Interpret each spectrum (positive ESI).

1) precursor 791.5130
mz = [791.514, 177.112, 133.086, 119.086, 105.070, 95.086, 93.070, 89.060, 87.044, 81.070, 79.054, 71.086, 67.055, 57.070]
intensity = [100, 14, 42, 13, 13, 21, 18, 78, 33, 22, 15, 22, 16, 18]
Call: Small ions: 119.086 C9H11+, 105.070 C8H9+, 95.086 C7H11+, 93.070 C7H9+, 89.060 C4H9O2+, 87.044 C4H7O2+, 81.070 C6H9+, 79.054 C6H7+, 71.086 C5H11+, 67.055 C5H7+, 57.070 C4H9+. tR 497 s.

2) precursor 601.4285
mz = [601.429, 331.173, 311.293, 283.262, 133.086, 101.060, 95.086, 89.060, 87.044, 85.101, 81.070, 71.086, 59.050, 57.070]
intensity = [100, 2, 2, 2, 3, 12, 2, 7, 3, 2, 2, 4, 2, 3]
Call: Tentative composition C31H62NaO9+. (p = 0.58). tR 496 s.
Fragment ions: m/z 57.070 C4H9+ | m/z 59.050 C3H7O+ | m/z 71.086 C5H11+ | m/z 81.070 C6H9+ | m/z 85.101 C6H13+ | m/z 87.044 C4H7O2+ | m/z 95.086 C7H11+ | m/z 101.060 C5H9O2+ | m/z 283.262 C18H35O2+ | m/z 331.173 C14H28NaO7+ | m/z 601.429 C31H62NaO9+ precursor

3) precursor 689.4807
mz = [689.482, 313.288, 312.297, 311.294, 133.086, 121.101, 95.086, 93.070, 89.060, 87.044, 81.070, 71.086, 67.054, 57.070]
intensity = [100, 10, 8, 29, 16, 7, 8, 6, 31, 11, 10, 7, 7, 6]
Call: Tentative formulas, best first: C37H69O11+ 0.22. Small ions: 121.101 C9H13+, 95.086 C7H11+, 93.070 C7H9+, 89.060 C4H9O2+, 87.044 C4H7O2+, 81.070 C6H9+, 71.086 C5H11+, 67.054 C5H7+, 57.070 C4H9+. tR 493 s.

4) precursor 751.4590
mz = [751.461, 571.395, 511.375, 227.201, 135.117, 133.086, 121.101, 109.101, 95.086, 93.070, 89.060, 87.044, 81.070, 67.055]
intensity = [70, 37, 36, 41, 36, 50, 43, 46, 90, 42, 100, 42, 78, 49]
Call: Tentative composition C41H67O12+. This scan alone may not settle the call. (p = 0.59). tR 495 s.
Fragment ions: m/z 67.055 C5H7+ | m/z 81.070 C6H9+ | m/z 87.044 C4H7O2+ | m/z 93.070 C7H9+ | m/z 95.086 C7H11+ | m/z 109.101 C8H13+ | m/z 121.101 C9H13+ | m/z 135.117 C10H15+ | m/z 227.201 C14H27O2+ | m/z 751.461 C41H67O12+ precursor

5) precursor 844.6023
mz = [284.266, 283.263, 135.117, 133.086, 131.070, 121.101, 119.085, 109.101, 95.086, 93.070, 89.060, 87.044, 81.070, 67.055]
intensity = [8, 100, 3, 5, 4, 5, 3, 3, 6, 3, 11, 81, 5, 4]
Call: [M+NH4]+ of C42H82O15; probably CCCCCCCCCCCCCCCC(=O)OCCOCCOCCOCCOCCOCCOCCOCCOCCOCCOCCOCCOC(C)=O or a near isomer. (p = 0.72). tR 499 s.
Fragment ions: m/z 81.070 C6H9+ | m/z 87.044 C4H7O2+ | m/z 89.060 C4H9O2+ | m/z 95.086 C7H11+ | m/z 121.101 C9H13+ | m/z 283.263 C18H35O2+
Possible structures for C42H82O15 [M+NH4]+ (probability): 0.72 CCCCCCCCCCCCCCCC(=O)OCCOCCOCCOCCOCCOCCOCCOCCOCCOCCOCCOCCOC(C)=O | 0.28 none of these

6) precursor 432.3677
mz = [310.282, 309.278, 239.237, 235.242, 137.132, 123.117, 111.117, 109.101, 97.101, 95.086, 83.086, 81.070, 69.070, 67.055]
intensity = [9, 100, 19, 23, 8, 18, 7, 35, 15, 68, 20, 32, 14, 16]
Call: The ion is C24H50NO5+. (p = 0.97). tR 496 s.
Fragment ions: m/z 67.055 C5H7+ | m/z 69.070 C5H9+ | m/z 81.070 C6H9+ | m/z 83.086 C6H11+ | m/z 95.086 C7H11+ | m/z 97.101 C7H13+ | m/z 109.101 C8H13+ | m/z 111.117 C8H15+ | m/z 123.117 C9H15+ | m/z 137.132 C10H17+ | m/z 235.242 C17H31+ | m/z 239.237 C16H31O+

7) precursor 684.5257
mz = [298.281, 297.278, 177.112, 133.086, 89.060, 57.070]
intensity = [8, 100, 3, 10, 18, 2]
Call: Tentative formulas, best first: C35H74NO11+ 0.36. Small ions: 89.060 C4H9O2+. tR 498 s.

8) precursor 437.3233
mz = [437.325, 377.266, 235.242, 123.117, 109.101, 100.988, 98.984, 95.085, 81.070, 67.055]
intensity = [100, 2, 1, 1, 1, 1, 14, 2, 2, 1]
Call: Tentatively 2-[2-(2-hydroxyethoxy)ethoxy]ethyl (Z)-octadec-9-enoate, CCCCCCCCC=CCCCCCCCC(=O)OCCOCCOCCO or a related isomer (C24H46O5, [M+Na]+). This ion alone may not settle the call. (p = 0.56). tR 494 s.
Fragment ions: m/z 67.055 C5H7+ | m/z 81.070 C6H9+ | m/z 95.085 C7H11+ | m/z 109.101 C8H13+ | m/z 123.117 C9H15+ | m/z 235.242 C17H31+ | m/z 377.266 C21H38NaO4+ | m/z 437.325 C24H46NaO5+ precursor

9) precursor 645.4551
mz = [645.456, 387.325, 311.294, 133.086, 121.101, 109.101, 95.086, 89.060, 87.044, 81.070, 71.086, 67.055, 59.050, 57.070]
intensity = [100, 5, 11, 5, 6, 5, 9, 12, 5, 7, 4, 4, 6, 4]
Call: Likely formula C33H66O10 ([M+Na]+, ion C33H66NaO10+). This ion alone may not settle the call. (p = 0.72). tR 494 s.
Fragment ions: m/z 57.070 C4H9+ | m/z 59.050 C3H7O+ | m/z 67.055 C5H7+ | m/z 71.086 C5H11+ | m/z 81.070 C6H9+ | m/z 87.044 C4H7O2+ | m/z 89.060 C4H9O2+ | m/z 95.086 C7H11+ | m/z 109.101 C8H13+ | m/z 121.101 C9H13+ | m/z 311.294 C20H39O2+ | m/z 645.456 C33H66NaO10+ precursor

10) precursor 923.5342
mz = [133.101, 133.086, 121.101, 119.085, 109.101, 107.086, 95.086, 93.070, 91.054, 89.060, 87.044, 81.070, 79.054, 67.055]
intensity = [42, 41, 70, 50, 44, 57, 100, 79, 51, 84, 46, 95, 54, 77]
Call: Small ions: 121.101 C9H13+, 119.085 C9H11+, 109.101 C8H13+, 107.086 C8H11+, 95.086 C7H11+, 93.070 C7H9+, 91.054 C7H7+, 89.060 C4H9O2+, 87.044 C4H7O2+, 81.070 C6H9+, 79.054 C6H7+, 67.055 C5H7+. tR 494 s.

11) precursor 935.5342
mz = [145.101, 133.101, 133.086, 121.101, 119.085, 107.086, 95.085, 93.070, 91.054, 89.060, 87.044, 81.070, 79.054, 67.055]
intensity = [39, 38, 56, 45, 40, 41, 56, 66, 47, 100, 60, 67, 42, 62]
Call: Small ions: 145.101 C11H13+, 121.101 C9H13+, 119.085 C9H11+, 107.086 C8H11+, 95.085 C7H11+, 93.070 C7H9+, 91.054 C7H7+, 89.060 C4H9O2+, 87.044 C4H7O2+, 81.070 C6H9+, 79.054 C6H7+, 67.055 C5H7+. tR 499 s.

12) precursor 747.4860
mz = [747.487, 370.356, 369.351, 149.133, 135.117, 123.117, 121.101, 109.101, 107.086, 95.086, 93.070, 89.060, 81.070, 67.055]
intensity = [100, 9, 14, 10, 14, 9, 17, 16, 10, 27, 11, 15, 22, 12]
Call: Tentative formulas, best first: C39H71O13+ 0.08; C37H72NaO13+ 0.08. Small ions: 149.133 C11H17+, 135.117 C10H15+, 123.117 C9H15+, 121.101 C9H13+, 109.101 C8H13+, 107.086 C8H11+, 95.086 C7H11+, 93.070 C7H9+, 89.060 C4H9O2+, 81.070 C6H9+, 67.055 C5H7+. tR 498 s.

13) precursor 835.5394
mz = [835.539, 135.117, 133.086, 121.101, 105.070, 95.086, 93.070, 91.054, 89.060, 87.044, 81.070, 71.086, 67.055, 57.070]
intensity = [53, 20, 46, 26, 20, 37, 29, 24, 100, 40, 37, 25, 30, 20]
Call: Small ions: 135.117 C10H15+, 121.101 C9H13+, 105.070 C8H9+, 95.086 C7H11+, 93.070 C7H9+, 91.054 C7H7+, 89.060 C4H9O2+, 87.044 C4H7O2+, 81.070 C6H9+, 71.086 C5H11+, 67.055 C5H7+, 57.070 C4H9+. tR 495 s.

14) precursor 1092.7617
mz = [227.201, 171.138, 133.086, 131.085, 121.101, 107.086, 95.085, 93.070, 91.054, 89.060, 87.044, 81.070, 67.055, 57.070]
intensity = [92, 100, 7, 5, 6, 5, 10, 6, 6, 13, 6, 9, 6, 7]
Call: Tentative composition C54H110NO20+. (p = 0.67). tR 498 s.
Fragment ions: m/z 57.070 C4H9+ | m/z 67.055 C5H7+ | m/z 81.070 C6H9+ | m/z 87.044 C4H7O2+ | m/z 89.060 C4H9O2+ | m/z 91.054 C7H7+ | m/z 93.070 C7H9+ | m/z 95.085 C7H11+ | m/z 107.086 C8H11+ | m/z 121.101 C9H13+ | m/z 131.085 C10H11+ | m/z 171.138 C10H19O2+ | m/z 227.201 C14H27O2+
Possible structures for C54H106O20 [M+NH4]+ (probability): 0.14 CCCCCCCCCCCC(=O)OCCOCCOCCOCCOCCOCCOCCOCCOCCOCCOCCOCCOCCOCCOCCOCCOCCOC(=O)CCCCCCC (in silico) | 0.03 CCCCCCCCCCCC(=O)OCCOCCOCCOCCOCCOCCOCCOCCOCCOCCOCCOCCOCCOCCOCCOCCOCCOC(=O)C(CC)CCCC (in silico) | 0.83 none of these

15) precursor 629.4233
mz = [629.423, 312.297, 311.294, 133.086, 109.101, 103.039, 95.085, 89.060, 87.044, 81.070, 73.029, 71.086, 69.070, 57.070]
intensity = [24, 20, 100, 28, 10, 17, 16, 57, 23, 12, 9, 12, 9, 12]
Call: Tentative formulas, best first: C34H61O10+ 0.18. Small ions: 109.101 C8H13+, 103.039 C4H7O3+, 95.085 C7H11+, 89.060 C4H9O2+, 87.044 C4H7O2+, 81.070 C6H9+, 73.029 C3H5O2+, 71.086 C5H11+, 69.070 C5H9+, 57.070 C4H9+. tR 497 s.

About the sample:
Species: Homo sapiens
Acquired on: Q Exactive
Study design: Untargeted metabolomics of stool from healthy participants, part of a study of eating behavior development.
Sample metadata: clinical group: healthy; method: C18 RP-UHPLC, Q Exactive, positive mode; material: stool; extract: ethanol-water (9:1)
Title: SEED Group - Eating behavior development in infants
